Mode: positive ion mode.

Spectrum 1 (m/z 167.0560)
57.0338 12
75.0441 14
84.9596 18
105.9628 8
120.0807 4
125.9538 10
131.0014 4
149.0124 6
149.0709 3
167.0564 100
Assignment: Fragments with one fitting formula: 75.0441 C3H7O2+, 57.0338 C3H5O+. Retention time: 102 s.

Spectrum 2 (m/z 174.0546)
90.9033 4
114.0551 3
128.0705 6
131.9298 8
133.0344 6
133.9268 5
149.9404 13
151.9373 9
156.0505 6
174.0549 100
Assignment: Not annotated. Retention time: 103 s.

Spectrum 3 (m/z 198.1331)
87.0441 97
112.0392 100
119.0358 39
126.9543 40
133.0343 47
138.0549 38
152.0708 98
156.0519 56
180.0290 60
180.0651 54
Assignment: The ion is C7H20NO5+. A better scan would help confirm this. Much of the strong signal is not assigned to this ion. Retention time: 105 s.

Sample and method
Organism or sample type: Equus quagga boehmi
MS platform: Q Exactive
Extract: 50% methanol
Material: feces
Method: LC-MS/MS, Q Exactive, DDA
Study: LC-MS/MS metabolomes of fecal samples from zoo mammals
Tags: Feces
